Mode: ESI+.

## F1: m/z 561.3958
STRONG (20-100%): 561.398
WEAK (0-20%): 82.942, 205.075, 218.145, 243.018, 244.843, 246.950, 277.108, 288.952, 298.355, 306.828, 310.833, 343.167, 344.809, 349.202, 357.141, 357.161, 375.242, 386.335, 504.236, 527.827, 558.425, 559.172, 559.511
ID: Best ion formula, uncertain: C28H58NaO9+. This scan alone may not settle the call. Elutes at 404 s.

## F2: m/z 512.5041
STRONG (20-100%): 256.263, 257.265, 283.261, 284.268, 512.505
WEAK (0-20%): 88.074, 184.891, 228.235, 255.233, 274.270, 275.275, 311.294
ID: Ion formula C32H66NO3+; adduct and structure open. This scan alone may not settle the call. Elutes at 406 s.

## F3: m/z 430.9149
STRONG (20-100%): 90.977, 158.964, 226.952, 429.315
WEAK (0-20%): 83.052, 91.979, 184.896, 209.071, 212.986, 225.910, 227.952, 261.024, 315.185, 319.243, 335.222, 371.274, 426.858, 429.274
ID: Reads as inorganic or metal-containing ion. (p = 0.80). Elutes at 407 s.

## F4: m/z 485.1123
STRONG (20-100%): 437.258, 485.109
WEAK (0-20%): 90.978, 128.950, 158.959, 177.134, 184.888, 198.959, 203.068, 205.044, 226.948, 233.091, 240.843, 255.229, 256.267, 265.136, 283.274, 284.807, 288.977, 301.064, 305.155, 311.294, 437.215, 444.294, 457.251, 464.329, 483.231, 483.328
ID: Ion formula C23H21F3N2NaO3S+; adduct and structure open. This ion alone may not settle the call. Elutes at 409 s.

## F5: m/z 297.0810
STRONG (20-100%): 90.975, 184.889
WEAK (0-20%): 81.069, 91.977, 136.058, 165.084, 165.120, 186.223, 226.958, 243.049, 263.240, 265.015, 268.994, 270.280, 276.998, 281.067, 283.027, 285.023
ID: Best ion formula, uncertain: C20H10FN2+. May be an in-source fragment. Some main peaks are unassigned, so the spectrum may be mixed. Elutes at 410 s.

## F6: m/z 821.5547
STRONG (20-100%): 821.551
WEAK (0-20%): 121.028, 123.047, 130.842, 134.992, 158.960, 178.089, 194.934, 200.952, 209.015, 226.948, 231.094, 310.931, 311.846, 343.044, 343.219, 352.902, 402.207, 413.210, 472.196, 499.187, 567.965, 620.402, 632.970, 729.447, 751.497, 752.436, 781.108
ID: Best ion formula, uncertain: C48H78NaO9+. This ion alone may not settle the call. Elutes at 411 s.

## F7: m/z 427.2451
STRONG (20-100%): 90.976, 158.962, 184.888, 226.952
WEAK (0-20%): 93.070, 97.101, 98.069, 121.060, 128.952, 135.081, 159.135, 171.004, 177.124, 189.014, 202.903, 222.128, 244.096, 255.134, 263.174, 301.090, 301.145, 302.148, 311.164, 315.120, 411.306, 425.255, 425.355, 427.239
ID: Best ion formula, uncertain: C24H36NaO5+. This scan alone may not settle the call. Some main peaks are unassigned, so the spectrum may be mixed. Elutes at 413 s.

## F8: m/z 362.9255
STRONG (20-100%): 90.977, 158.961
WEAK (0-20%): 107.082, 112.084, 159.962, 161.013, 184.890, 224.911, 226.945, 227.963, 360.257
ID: Reads as inorganic or metal-containing ion. (p = 0.80). Elutes at 413 s.

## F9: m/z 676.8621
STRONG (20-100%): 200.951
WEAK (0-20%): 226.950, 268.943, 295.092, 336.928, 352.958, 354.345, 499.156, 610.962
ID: Reads as inorganic or metal-containing ion. (p = 0.65). Elutes at 414 s.

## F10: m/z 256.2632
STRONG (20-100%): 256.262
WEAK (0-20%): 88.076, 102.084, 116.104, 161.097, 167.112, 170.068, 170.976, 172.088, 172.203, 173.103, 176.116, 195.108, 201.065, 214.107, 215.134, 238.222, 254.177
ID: Ion formula C16H34NO+; adduct and structure open. This scan alone may not settle the call. Elutes at 416 s.

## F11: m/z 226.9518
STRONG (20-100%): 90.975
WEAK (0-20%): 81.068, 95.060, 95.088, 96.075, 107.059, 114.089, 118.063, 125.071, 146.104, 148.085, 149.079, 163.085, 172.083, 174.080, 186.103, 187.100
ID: Likely salt cluster ion: C3H3O6Na4+. This scan alone may not settle the call. (p = 0.95). Elutes at 417 s.

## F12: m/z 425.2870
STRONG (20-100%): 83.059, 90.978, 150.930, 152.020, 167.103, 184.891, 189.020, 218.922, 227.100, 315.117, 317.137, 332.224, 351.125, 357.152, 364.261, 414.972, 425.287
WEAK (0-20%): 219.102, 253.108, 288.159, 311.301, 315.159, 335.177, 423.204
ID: Best ion formula, uncertain: C22H42NaO6+. This scan alone may not settle the call. Some main peaks are unassigned, so the spectrum may be mixed. Elutes at 418 s.

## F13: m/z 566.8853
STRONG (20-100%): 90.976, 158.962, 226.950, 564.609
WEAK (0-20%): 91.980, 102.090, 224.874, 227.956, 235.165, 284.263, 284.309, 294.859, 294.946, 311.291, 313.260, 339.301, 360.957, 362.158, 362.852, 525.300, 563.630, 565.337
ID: Likely salt cluster ion: C8O8F12Na5+. This scan alone may not settle the call. (p = 0.74). Elutes at 420 s.

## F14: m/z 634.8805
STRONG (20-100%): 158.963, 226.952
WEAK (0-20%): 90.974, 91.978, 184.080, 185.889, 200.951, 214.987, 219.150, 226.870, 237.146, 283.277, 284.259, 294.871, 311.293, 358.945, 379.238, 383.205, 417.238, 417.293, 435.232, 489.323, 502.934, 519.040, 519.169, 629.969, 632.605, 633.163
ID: Reads as inorganic or metal-containing ion. This scan alone may not settle the call. (p = 0.76). Elutes at 420 s.

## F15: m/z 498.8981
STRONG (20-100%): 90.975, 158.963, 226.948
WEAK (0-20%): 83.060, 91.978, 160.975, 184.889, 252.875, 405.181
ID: Likely salt cluster ion: C7H3O10F6Na6+. (p = 0.96). Elutes at 420 s.

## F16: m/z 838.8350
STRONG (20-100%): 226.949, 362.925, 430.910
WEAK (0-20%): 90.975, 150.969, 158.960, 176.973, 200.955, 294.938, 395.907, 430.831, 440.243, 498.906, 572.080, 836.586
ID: Likely salt cluster ion: C12H12O24Na13+. (p = 0.71). Elutes at 421 s.

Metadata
Organism: Cutibacterium acnes
Acquired on: maXis
Method: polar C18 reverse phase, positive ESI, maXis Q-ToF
Time: 72 h anaerobic incubation
Extract: methanol
Material: bacterial culture
Medium: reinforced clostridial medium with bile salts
Strain: Propionibacterium acnes HL072PA1
Project: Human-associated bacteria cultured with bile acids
